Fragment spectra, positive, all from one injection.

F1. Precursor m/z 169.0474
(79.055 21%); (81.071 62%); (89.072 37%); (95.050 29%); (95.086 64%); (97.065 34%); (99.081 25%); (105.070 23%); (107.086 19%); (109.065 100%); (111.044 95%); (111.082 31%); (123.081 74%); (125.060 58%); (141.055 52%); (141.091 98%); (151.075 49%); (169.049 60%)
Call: Best ion formula, uncertain: C6H10NaO4+. This scan alone may not settle the call. Much of the strong signal is not assigned to this ion. RT = 0.9 min

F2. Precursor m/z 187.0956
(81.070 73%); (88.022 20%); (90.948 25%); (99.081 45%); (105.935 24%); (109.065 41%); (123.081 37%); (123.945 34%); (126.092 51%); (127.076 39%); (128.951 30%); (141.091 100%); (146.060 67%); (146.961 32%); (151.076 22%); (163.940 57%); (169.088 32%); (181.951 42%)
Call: Neutral losses: 2 H2O to 151.076, CH2O2 to 141.091, C2H4O2 to 127.076, CH2O2 + H2O to 123.081. By mass alone: 141.091 C8H13O2+, 127.076 C7H11O2+, 126.092 C7H12NO+, 123.081 C8H11O+, 109.065 C7H9O+, 99.081 C6H11O+, 81.070 C6H9+. No confident formula. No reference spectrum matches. RT = 0.9 min

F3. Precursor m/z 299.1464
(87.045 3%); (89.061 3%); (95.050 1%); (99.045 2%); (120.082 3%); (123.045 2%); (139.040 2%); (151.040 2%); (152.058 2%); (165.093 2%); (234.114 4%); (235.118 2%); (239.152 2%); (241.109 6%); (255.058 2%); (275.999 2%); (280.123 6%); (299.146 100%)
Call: No confident formula. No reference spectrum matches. RT = 0.8 min

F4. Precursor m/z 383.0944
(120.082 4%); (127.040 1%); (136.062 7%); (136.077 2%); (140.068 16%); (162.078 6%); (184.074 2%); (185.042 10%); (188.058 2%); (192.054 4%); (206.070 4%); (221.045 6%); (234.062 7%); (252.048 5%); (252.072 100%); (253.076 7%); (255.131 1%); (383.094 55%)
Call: Best ion formula, uncertain: C15H20NaO10+. Much of the strong signal is not assigned to this ion. RT = 0.7 min

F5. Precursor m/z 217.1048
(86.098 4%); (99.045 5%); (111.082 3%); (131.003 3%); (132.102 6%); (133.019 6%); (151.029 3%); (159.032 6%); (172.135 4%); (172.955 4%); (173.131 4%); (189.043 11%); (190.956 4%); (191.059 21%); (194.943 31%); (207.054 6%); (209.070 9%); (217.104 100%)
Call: Reads as inorganic or metal-containing ion. This scan alone may not settle the call. Confidence 0.78. RT = 0.8 min

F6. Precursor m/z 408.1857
(85.029 2%); (120.082 1%); (140.069 2%); (149.061 1%); (167.070 100%) C9H11O3+; (168.073 11%); (181.087 2%); (193.086 7%) C11H13O3+; (211.096 16%) C11H15O4+; (212.102 2%); (229.107 10%) C11H17O5+; (230.112 1%); (303.089 2%)
Call: [M+NH4]+ of C17H26O10; a weak lead is COc1cc(CC(O)CO)cc(OC)c1OC1OC(CO)C(O)C(O)C1O or something close to it. Confidence 0.53. RT = 0.9 min.
Candidates for C17H26O10 [M+NH4]+, with the chance of each: COc1cc(CC(O)CO)cc(OC)c1OC1OC(CO)C(O)C(O)C1O: 0.53; Todatriol glucoside, COc1cc(CC(O)COC2OC(CO)C(O)C(O)C2O)cc(O)c1OC: 0.10; COc1cc(CC(O)COC2OC(CO)C(O)C(O)C2O)cc(OC)c1O: 0.06; not listed: 0.31

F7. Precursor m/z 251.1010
(97.065 3%) C6H9O+; (107.086 23%) C8H11+; (120.081 24%) C8H10N+; (121.040 14%) C6H5N2O+; (125.096 34%) C8H13O+; (136.074 4%) C6H11NNaO+; (143.107 4%) C8H15O2+; (152.032 15%) C5H7NNaO3+ (C5H9NO lost); (163.098 4%); (166.086 40%) C9H12NO2+ (CH4NNaO2 lost); (183.014 8%); (183.099 21%) C8H16NaO3+ (C2N2O lost); (187.029 3%); (207.115 10%); (223.047 3%); (228.913 5%); (235.108 42%); (251.102 100%) C10H16N2NaO4+ (precursor)
Call: Best ion formula, uncertain: C10H16N2NaO4+. This scan alone may not settle the call. Confidence 0.69. RT = 1.0 min.
Candidates for C10H16N2O4 [M+Na]+, with the chance of each: 3-(3,6-dioxo-5-propan-2-ylpiperazin-2-yl)propanoic acid, CC(C)C1NC(=O)C(CCC(=O)O)NC1=O: 0.23; not listed: 0.77

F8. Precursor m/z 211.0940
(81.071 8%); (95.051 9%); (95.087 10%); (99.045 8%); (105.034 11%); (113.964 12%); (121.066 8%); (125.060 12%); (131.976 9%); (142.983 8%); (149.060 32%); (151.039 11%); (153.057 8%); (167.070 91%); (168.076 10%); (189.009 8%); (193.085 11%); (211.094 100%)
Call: Best ion formula, uncertain: C9H16NaO4+. This scan alone may not settle the call. RT = 0.7 min

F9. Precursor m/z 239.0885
(89.060 100%) C4H9O2+; (95.050 4%); (95.087 4%); (109.066 4%); (120.081 8%); (133.086 44%) C6H13O3+; (156.999 5%); (164.107 8%); (171.013 6%); (177.114 5%); (179.068 8%) C8H12NaO3+ (C2H4O2 lost); (181.048 6%) C7H10NaO4+ (C3H6O lost); (194.943 7%); (195.123 29%); (215.042 5%); (217.960 6%); (221.082 5%); (239.088 93%) C10H16NaO5+ (precursor)
Call: Ion C10H16NaO5+, likely [M+Na]+ of C10H16O5; structure open. This scan alone may not settle the call. Confidence 0.81. RT = 0.7 min

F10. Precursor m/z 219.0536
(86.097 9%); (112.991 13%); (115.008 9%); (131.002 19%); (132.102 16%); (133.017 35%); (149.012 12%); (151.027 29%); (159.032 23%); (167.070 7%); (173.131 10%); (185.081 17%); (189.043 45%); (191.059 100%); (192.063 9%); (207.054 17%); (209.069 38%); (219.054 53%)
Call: Probably not a sample metabolite as such: iron adduct ion, FeC5H15N4O2+. This scan alone may not settle the call. Confidence 0.87. RT = 0.7 min

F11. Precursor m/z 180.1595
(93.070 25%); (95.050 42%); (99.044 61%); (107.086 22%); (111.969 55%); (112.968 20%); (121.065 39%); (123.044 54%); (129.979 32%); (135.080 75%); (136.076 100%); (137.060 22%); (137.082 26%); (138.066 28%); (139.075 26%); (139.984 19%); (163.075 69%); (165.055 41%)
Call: No confident formula. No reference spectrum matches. RT = 0.7 min

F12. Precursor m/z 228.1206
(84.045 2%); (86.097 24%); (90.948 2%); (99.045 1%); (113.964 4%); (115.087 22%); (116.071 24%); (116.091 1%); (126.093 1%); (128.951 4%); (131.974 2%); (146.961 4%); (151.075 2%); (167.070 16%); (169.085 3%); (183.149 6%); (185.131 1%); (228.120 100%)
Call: Best ion formula, uncertain: C9H19NNaO4+. This ion alone may not settle the call. RT = 0.7 min

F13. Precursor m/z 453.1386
(85.030 5%); (119.050 1%); (123.044 53%) C7H7O2+; (124.048 4%); (139.039 100%) C7H7O3+; (140.042 12%); (140.068 8%); (147.044 14%) C9H7O2+; (151.040 2%); (163.041 2%); (165.055 24%) C9H9O3+; (166.059 2%); (181.051 1%); (188.072 1%); (207.064 8%); (273.079 2%); (291.086 34%) C15H15O6+; (292.094 4%)
Call: [M+H]+ of C21H24O11; a weak lead is Catechin 7-O-glucopyranoside, OCC1OC(Oc2cc(O)c3c(c2)OC(c2ccc(O)c(O)c2)C(O)C3)C(O)C(O)C1O or something close to it. Class: Flavonoids. Confidence 0.50. RT = 1.0 min.
Candidates for C21H24O11 [M+H]+, with the chance of each: Catechin 7-O-glucopyranoside, OCC1OC(Oc2cc(O)c3c(c2)OC(c2ccc(O)c(O)c2)C(O)C3)C(O)C(O)C1O: 0.50; Catechin-5-O-glucoside, OCC1OC(Oc2cc(O)cc3c2CC(O)C(c2ccc(O)c(O)c2)O3)C(O)C(O)C1O: 0.17; Catechin 4'-O-glucopyranoside, OCC1OC(Oc2ccc(C3Oc4cc(O)cc(O)c4CC3O)cc2O)C(O)C(O)C1O: 0.07; Catechin 3'-glucoside, OCC1OC(Oc2cc(C3Oc4cc(O)cc(O)c4CC3O)ccc2O)C(O)C(O)C1O: 0.05; not listed: 0.21

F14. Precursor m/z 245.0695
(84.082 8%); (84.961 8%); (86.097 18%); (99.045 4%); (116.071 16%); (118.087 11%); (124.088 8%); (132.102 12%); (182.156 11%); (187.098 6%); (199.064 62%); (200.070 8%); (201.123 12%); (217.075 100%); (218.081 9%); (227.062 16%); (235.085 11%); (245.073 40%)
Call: Reads as metal adduct ion. This scan alone may not settle the call. Confidence 0.83. RT = 0.9 min

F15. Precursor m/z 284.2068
(89.060 62%) C4H9O2+; (99.045 2%); (121.040 14%); (133.086 46%) C6H13O3+; (151.098 5%); (177.112 7%); (181.016 5%); (183.013 4%); (183.113 15%); (195.125 4%); (235.111 5%); (239.125 5%); (239.149 100%) C10H23O6+ (C2H7N lost); (240.153 11%); (240.235 2%); (267.135 19%); (268.140 2%); (284.211 3%)
Call: Ion C12H30NO6+, likely [M+NH4]+ of C12H26O6; structure open. Class: Organooxygen compounds. This scan alone may not settle the call. Confidence 0.86. RT = 0.7 min.
Candidates for C12H26O6 [M+NH4]+, with the chance of each: 3,6,9,12,15-Pentaoxaheptadecan-1-ol, CCOCCOCCOCCOCCOCCO: 0.49; not listed: 0.51

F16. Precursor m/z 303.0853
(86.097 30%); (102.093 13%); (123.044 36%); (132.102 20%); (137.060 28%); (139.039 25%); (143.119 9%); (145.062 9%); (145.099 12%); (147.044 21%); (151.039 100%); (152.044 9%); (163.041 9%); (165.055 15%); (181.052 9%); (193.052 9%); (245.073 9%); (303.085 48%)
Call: By mass alone: 139.039 C7H7O3+, 132.102 C6H14NO2+, 123.044 C7H7O2+, 86.097 C5H12N+. No confident formula. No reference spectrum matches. RT = 1.0 min

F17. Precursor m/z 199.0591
(95.050 37%) C6H7O+; (99.044 9%) C5H7O2+; (100.076 7%); (109.065 7%) C7H9O+ (C2H2O4 lost); (123.044 25%) C7H7O2+ (C2H4O3 lost); (128.951 17%); (135.080 8%); (138.128 10%); (139.075 10%); (140.047 100%) C7H8O3+•; (141.052 8%); (146.961 14%); (155.070 26%) C8H11O3+ (CO2 lost); (158.962 8%); (163.075 7%); (164.070 10%); (171.085 11%); (181.086 8%)
Call: [M+H]+ of C9H10O5; a weak lead is Syringic acid, COc1cc(C(=O)O)cc(OC)c1O or something close to it. Confidence 0.52. RT = 1.0 min.
Candidates for C9H10O5 [M+H]+, with the chance of each: Syringic acid, COc1cc(C(=O)O)cc(OC)c1O: 0.33; 3-Hydroxy-4,5-dimethoxybenzoic acid, COc1cc(C(=O)O)cc(O)c1OC: 0.16; not listed: 0.51

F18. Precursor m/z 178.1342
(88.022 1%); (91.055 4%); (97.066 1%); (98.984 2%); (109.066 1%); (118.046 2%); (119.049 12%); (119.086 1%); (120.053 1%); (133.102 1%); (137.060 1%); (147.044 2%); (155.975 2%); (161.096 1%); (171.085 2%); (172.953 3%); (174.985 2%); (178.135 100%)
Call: Best ion formula, uncertain: C10H16N3+. The call may need more than this one scan. RT = 0.9 min

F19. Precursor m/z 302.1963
(81.071 6%); (86.097 20%) C5H12N+; (102.092 100%) C5H12NO+; (123.044 23%) C7H7O2+; (123.117 29%) C9H15+; (132.103 5%); (137.060 11%) C8H9O2+; (139.039 14%) C7H7O3+; (147.044 14%) C9H7O2+; (151.039 75%) C8H7O3+; (159.115 8%); (163.040 5%) C9H7O3+; (165.054 10%) C9H9O3+; (181.052 8%); (185.168 6%); (193.052 7%); (285.079 6%); (302.196 83%) C15H28NO5+ (precursor)
Call: Tentatively CC1(C)CC(OC(=O)CCC(=O)O)CC(C)(C)N1CCO (C15H27NO5, [M+H]+). Confidence 0.69. RT = 0.8 min.
Candidates for C15H27NO5 [M+H]+, with the chance of each: CC1(C)CC(OC(=O)CCC(=O)O)CC(C)(C)N1CCO: 0.69; not listed: 0.31

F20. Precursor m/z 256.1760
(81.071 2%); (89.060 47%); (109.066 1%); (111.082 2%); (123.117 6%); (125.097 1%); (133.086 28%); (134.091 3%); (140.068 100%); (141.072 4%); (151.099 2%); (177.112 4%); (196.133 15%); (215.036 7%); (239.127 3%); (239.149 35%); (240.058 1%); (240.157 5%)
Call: Best ion formula, uncertain: C10H26NO6+. This ion alone may not settle the call. Much of the strong signal is not assigned to this ion. RT = 1.0 min

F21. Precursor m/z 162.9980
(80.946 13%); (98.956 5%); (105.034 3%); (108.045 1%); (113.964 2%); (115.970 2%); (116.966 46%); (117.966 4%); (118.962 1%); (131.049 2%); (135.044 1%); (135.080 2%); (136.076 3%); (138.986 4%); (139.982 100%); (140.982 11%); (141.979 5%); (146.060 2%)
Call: Reads as inorganic or metal-containing ion. Confidence 0.80. RT = 0.8 min

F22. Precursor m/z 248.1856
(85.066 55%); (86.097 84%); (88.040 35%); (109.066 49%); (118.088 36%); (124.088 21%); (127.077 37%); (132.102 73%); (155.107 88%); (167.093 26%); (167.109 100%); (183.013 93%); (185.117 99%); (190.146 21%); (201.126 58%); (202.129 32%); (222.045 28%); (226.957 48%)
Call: Best ion formula, uncertain: C12H26NO4+. This scan alone may not settle the call. RT = 0.8 min

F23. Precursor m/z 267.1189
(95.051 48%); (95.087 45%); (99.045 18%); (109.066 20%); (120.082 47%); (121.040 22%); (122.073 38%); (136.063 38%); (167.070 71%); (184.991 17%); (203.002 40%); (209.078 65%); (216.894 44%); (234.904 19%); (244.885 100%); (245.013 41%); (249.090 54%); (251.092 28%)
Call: By mass alone: 109.066 C7H9O+. No confident formula. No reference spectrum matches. RT = 0.8 min

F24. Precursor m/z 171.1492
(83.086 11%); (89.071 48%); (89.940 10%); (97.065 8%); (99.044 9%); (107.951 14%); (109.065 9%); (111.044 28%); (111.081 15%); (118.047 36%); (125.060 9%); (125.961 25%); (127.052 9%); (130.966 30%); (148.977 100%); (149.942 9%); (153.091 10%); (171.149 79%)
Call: Best ion formula, uncertain: C9H19N2O+. Much of the strong signal is not assigned to this ion. RT = 0.9 min

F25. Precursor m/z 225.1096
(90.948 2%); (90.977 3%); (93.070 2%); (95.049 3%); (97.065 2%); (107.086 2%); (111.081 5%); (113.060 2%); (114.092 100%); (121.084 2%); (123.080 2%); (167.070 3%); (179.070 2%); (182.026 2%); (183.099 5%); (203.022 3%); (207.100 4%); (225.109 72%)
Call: Best ion formula, uncertain: C10H18NaO4+. This scan alone may not settle the call. Much of the strong signal is not assigned to this ion. RT = 1.0 min

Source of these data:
Listed for the study as a whole: Homo sapiens, environmental samples
Acquired on: Orbitrap (Q-Exactive)
Study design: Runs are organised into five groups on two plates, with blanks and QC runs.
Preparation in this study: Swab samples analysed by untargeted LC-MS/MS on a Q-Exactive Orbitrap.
This injection: material: swab
Accession: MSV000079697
